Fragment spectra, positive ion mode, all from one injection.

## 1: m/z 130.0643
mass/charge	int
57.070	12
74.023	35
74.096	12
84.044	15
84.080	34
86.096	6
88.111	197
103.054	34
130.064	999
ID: Tentative composition C9H8N+. Possibly formed in the source. Elutes at 3.0 min.

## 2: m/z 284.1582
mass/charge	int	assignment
70.065	32
84.044	922	C4H6NO+
86.096	999	C5H12N+
110.070	48	C5H8N3+
129.065	32
132.101	458	C6H14NO2+
141.065	43	C6H9N2O2+
197.127	478	C10H17N2O2+ (loss of C3H5NO2)
225.122	78	C11H17N2O3+ (loss of C2H5NO)
243.132	843	C11H19N2O4+ (loss of C2H3N)
ID: Tentative composition C13H22N3O4+. Another ion of the same compound would help confirm this. (p = 0.86). Elutes at 2.8 min.

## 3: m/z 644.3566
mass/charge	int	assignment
70.065	370	C4H8N+
72.080	215	C4H10N+
84.044	32
84.080	512	C5H10N+
110.070	49	C5H8N3+
129.101	999	C6H13N2O+
198.122	74	C9H16N3O2+
215.101	42
215.137	158	C10H19N2O3+
216.133	211	C9H18N3O3+
412.213	73
430.223	50	C13H32N7O9+
430.270	36
644.356	457	C28H50N7O10+ precursor
ID: Tentative composition C28H50N7O10+. (p = 0.56). Elutes at 3.0 min.

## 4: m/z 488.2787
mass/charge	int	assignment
60.055	35
70.065	511	C4H8N+
72.080	178	C4H10N+
84.044	151	C4H6NO+
84.080	164	C5H10N+
86.096	122	C5H12N+
88.038	80	C3H6NO2+
95.059	51	C5H7N2+
102.054	160	C4H8NO2+
110.070	60	C5H8N3+
112.086	115	C5H10N3+
113.070	45	C5H9N2O+
115.085	113	C5H11N2O+
129.101	62	C6H13N2O+
133.060	29	C4H9N2O3+
140.081	45	C6H10N3O+
147.112	39	C6H15N2O2+
173.091	80	C7H13N2O3+
175.118	106	C6H15N4O2+
183.110	31
201.085	49	C8H13N2O4+
201.121	40	C9H17N2O3+
255.106	86	C10H15N4O4+
260.196	30	C12H26N3O3+
271.175	47	C12H23N4O3+
373.251	47	C16H33N6O4+
375.195	112	C14H27N6O6+
488.278	999	C20H38N7O7+ precursor
ID: Likely formula C20H37N7O7 ([M+H]+, ion C20H38N7O7+). (p = 0.73). Elutes at 2.9 min.

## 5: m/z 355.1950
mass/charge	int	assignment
70.065	999	C4H8N+
116.070	329	C5H10NO2+
141.101	480	C7H13N2O+
169.096	476	C8H13N2O2+
187.106	193	C8H15N2O3+
240.132	318	C11H18N3O3+
284.158	82	C13H22N3O4+ (loss of C3H5NO)
355.194	253	C16H27N4O5+ precursor
ID: Likely CC(N)C(=O)N1CCCC1C(=O)NC(C)C(=O)N1CCCC1C(=O)O or a close isomer (C16H26N4O5, [M+H]+). Class: Polypeptides. (p = 0.78). Elutes at 2.8 min.
Candidates for C16H26N4O5 [M+H]+, with the chance of each: CC(N)C(=O)N1CCCC1C(=O)NC(C)C(=O)N1CCCC1C(=O)O (78%) | not listed (22%)

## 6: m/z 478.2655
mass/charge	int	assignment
56.049	185	C3H6N+
60.044	158	C2H6NO+
61.010	91	C2H5S+
69.069	44	C5H9+
70.065	102	C4H8N+
72.080	30	C4H10N+
74.059	43	C3H8NO+
84.044	44	C4H6NO+
84.080	548	C5H10N+
86.096	589	C5H12N+
87.055	95	C3H7N2O+
101.107	28	C5H13N2+
102.054	20
104.052	324	C4H10NS+
105.065	20
110.070	32	C5H8N3+
115.086	19
128.106	118	C7H14NO+
129.101	344	C6H13N2O+
130.085	245	C6H12NO2+
147.112	290	C6H15N2O2+
173.127	620	C8H17N2O2+
201.122	143	C9H17N2O3+
260.141	33
278.151	246	C11H24N3O3S+
332.162	20
478.266	999	C20H40N5O6S+ precursor
ID: Likely formula C20H39N5O6S ([M+H]+, ion C20H40N5O6S+). (p = 0.85). Elutes at 2.9 min.
Candidates for C20H39N5O6S [M+H]+, with the chance of each: CCC(C)C(NC(=O)C(N)CO)C(=O)NC(CCSC)C(=O)NC(CCCCN)C(=O)O (in silico) (6%) | CSCCC(NC(=O)C(CC(C)C)NC(=O)C(N)CO)C(=O)NC(CCCCN)C(=O)O (in silico) (4%) | not listed (90%)

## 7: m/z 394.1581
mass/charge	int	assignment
70.065	999	C4H8N+
72.080	44	C4H10N+
84.080	131	C5H10N+
86.096	37
88.039	45	C3H6NO2+
116.070	62	C5H10NO2+
125.070	68	C6H9N2O+
129.101	36
136.074	91	C8H10NO+
182.080	47	C9H12NO3+
185.091	180	C8H13N2O3+
213.085	145	C9H13N2O4+
279.132	178	C14H19N2O4+
377.679	31
394.157	69	C18H24N3O7+ precursor
ID: Likely Asp-Pro-Tyr, NC(CC(=O)O)C(=O)N1CCCC1C(=O)NC(Cc1ccc(O)cc1)C(=O)O or a close isomer (C18H23N3O7, [M+H]+). (p = 0.71). Elutes at 2.8 min.
Candidates for C18H23N3O7 [M+H]+, with the chance of each: Asp-Pro-Tyr, NC(CC(=O)O)C(=O)N1CCCC1C(=O)NC(Cc1ccc(O)cc1)C(=O)O (71%) | not listed (29%)

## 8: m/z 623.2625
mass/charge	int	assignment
60.044	71	C2H6NO+
70.065	87	C4H8N+
84.044	104	C4H6NO+
84.080	999	C5H10N+
88.039	43	C3H6NO2+
111.091	40	C6H11N2+
129.101	899	C6H13N2O+
136.061	60	C5H6N5+
136.075	118	C8H10NO+
139.085	107	C7H11N2O+
165.053	52	C9H9O3+
165.101	42	C9H13N2O+
171.112	42	C8H15N2O2+
175.070	37
182.080	72	C9H12NO3+
191.080	38
195.111	36
209.091	39
222.122	121	C11H16N3O2+
223.107	41	C11H15N2O3+
226.116	74	C10H16N3O3+
240.132	138	C11H18N3O3+
272.122	67	C11H18N3O5+
337.148	71
355.158	106
442.189	104	C18H28N5O8+
605.252	39
623.262	733	C27H39N6O11+ precursor
ID: Likely formula C27H38N6O11 ([M+H]+, ion C27H39N6O11+). (p = 0.90). Elutes at 2.9 min.
Candidates for C27H38N6O11 [M+H]+, with the chance of each: NCCCCC(NC(=O)C1CCC(=O)N1)C(=O)NC(CC(=O)O)C(=O)NC(CO)C(=O)NC(Cc1ccc(O)cc1)C(=O)O (in silico) (20%) | not listed (80%)

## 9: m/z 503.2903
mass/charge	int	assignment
60.044	227	C2H6NO+
70.065	336	C4H8N+
71.048	22	C4H7O+
84.080	77	C5H10N+
85.075	35	C4H9N2+
86.096	103	C5H12N+
95.060	82	C5H7N2+
105.065	47	C3H9N2O2+
112.086	93	C5H10N3+
113.070	57	C5H9N2O+
115.086	132	C5H11N2O+
129.065	22	C5H9N2O2+
129.101	88	C6H13N2O+
132.101	62	C6H14NO2+
138.065	25	C6H8N3O+
143.117	29	C7H15N2O+
157.096	24	C7H13N2O2+
166.096	22	C8H12N3O+
168.112	21	C8H14N3O+
183.123	46	C8H15N4O+
185.091	39	C8H13N2O3+
189.122	57	C8H17N2O3+
209.102	42	C9H13N4O2+
227.112	262
244.140	55
298.148	24	C12H20N5O4+
390.206	78	C14H28N7O6+
503.289	999	C20H39N8O7+ precursor
ID: Likely formula C20H38N8O7 ([M+H]+, ion C20H39N8O7+). Class: Carboxylic acids and derivatives. (p = 0.86). Elutes at 2.9 min.

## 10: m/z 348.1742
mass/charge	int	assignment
70.065	48	C4H8N+
73.028	46	C3H5O2+
74.060	90	C3H8NO+
86.096	883	C5H12N+
88.038	117	C3H6NO2+
96.080	33
98.023	30
100.039	61	C4H6NO2+
102.054	59	C4H8NO2+
113.106	39
120.065	136	C4H10NO3+
130.049	35
138.090	56	C8H12NO+
141.101	141	C7H13N2O+
156.101	118	C8H14NO2+
183.112	89	C9H15N2O2+
201.122	999	C9H17N2O3+
229.116	257	C10H17N2O4+
330.163	142	C14H24N3O6+ (loss of H2O)
ID: [M+H]+ of C14H25N3O7; a weak lead is Ile-Asp-Thr, CCC(C)C(N)C(=O)NC(CC(=O)O)C(=O)NC(C(=O)O)C(C)O or something close to it. Class: Polypeptides. (p = 0.51). Elutes at 2.9 min.
Candidates for C14H25N3O7 [M+H]+, with the chance of each: Ile-Asp-Thr, CCC(C)C(N)C(=O)NC(CC(=O)O)C(=O)NC(C(=O)O)C(C)O (35%) | Leu-Asp-Thr, CC(C)CC(N)C(=O)NC(CC(=O)O)C(=O)NC(C(=O)O)C(C)O (5%) | not listed (60%)

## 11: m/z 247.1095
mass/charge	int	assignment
56.049	444	C3H6N+
61.010	295	C2H5S+
70.065	373	C4H8N+
86.096	73	C5H12N+
88.039	41	C3H6NO2+
104.052	600	C4H10NS+
116.070	999	C5H10NO2+
132.101	49	C6H14NO2+
199.107	78	C9H15N2O3+ (loss of CH4S)
229.115	34
247.109	292	C10H19N2O3S+ precursor
ID: Likely Methionylproline, CSCCC(N)C(=O)N1CCCC1C(=O)O or a close isomer (C10H18N2O3S, [M+H]+). (p = 0.76). Elutes at 2.9 min.
Candidates for C10H18N2O3S [M+H]+, with the chance of each: Methionylproline, CSCCC(N)C(=O)N1CCCC1C(=O)O (76%) | not listed (24%)

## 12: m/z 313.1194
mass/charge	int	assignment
56.049	172	C3H6N+
61.010	107	C2H5S+
104.052	263	C4H10NS+
119.048	160	C8H7O+
136.075	999	C8H10NO+
150.057	70	C5H12NO2S+
182.080	30
313.119	82	C14H21N2O4S+ precursor
ID: Likely Methionyl-tyrosine, CSCCC(N)C(=O)NC(Cc1ccc(O)cc1)C(=O)O or a close isomer (C14H20N2O4S, [M+H]+). Class: Carboxylic acids and derivatives. (p = 0.74). Elutes at 3.0 min.
Candidates for C14H20N2O4S [M+H]+, with the chance of each: Methionyl-tyrosine, CSCCC(N)C(=O)NC(Cc1ccc(O)cc1)C(=O)O (74%) | Tyr-Met, CSCCC(NC(=O)C(N)Cc1ccc(O)cc1)C(=O)O (3%) | not listed (23%)

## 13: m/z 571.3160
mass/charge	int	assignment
67.064	38
70.065	999	C4H8N+
84.080	372	C5H10N+
85.088	43
113.070	74	C5H9N2O+
115.086	108	C5H11N2O+
126.090	404	C7H12NO+
129.101	52	C6H13N2O+
169.097	51	C8H13N2O2+
212.138	57	C10H18N3O2+
228.132	57	C10H18N3O3+
230.147	58
256.128	320
273.153	648	C11H21N4O4+
299.167	77	C12H27O8+
344.190	94	C14H26N5O5+
403.170	44
528.310	159	C23H42N7O7+ (loss of HNCO)
ID: Likely formula C24H42N8O8 ([M+H]+, ion C24H43N8O8+). Class: Polypeptides. (p = 0.90). Elutes at 2.9 min.
Candidates for C24H42N8O8 [M+H]+, with the chance of each: CC(=O)NCCCCC(NC(=O)CN)C(=O)NC(C)C(=O)N1CCCC1C(=O)NC(CCCNC(N)=O)C(=O)O (in silico) (15%) | not listed (85%)

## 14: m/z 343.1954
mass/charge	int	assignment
70.065	999	C4H8N+
84.080	64	C5H10N+
86.096	138	C5H12N+
129.102	40	C6H13N2O+
133.060	63	C4H9N2O3+
183.148	56	C10H19N2O+
211.142	79	C11H19N2O2+
213.085	53	C9H13N2O4+
230.112	360	C9H16N3O4+
343.195	190	C15H27N4O5+ precursor
ID: [M+H]+ of C15H26N4O5; a weak lead is Ile-Pro-Asn, CCC(C)C(N)C(=O)N1CCCC1C(=O)NC(CC(N)=O)C(=O)O or something close to it. (p = 0.52). Elutes at 2.9 min.
Candidates for C15H26N4O5 [M+H]+, with the chance of each: Leu-Pro-Asn, CC(C)CC(N)C(=O)N1CCCC1C(=O)NC(CC(N)=O)C(=O)O (7%) | Ile-Pro-Asn, CCC(C)C(N)C(=O)N1CCCC1C(=O)NC(CC(N)=O)C(=O)O (4%) | not listed (89%)

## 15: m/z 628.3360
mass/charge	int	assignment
70.065	999	C4H8N+
74.060	63	C3H8NO+
84.080	553	C5H10N+
86.096	57	C5H12N+
110.071	47	C5H8N3+
113.070	58	C5H9N2O+
115.049	47	C4H7N2O2+
115.086	86	C5H11N2O+
126.091	730	C7H12NO+
132.076	51	C4H10N3O2+
133.096	39
141.101	48	C7H13N2O+
159.075	57	C6H11N2O3+
201.122	61	C9H17N2O3+
212.138	116	C10H18N3O2+
230.148	74	C10H20N3O3+
256.127	347	C11H18N3O4+
273.153	891	C11H21N4O4+
285.153	247
344.190	77
356.188	159
399.097	34
585.330	122	C25H45N8O8+ (loss of HNCO)
628.340	162	C26H46N9O9+ precursor
ID: Tentative composition C26H46N9O9+. (p = 0.53). Elutes at 2.9 min.

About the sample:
Sample origin: Homo sapiens
Acquired on: Q Exactive
Clinical group: cystic fibrosis
Treatment: before Trikafta
Data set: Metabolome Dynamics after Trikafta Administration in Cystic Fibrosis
Tags: Cystic fibrosis, TRIKAFTA
MassIVE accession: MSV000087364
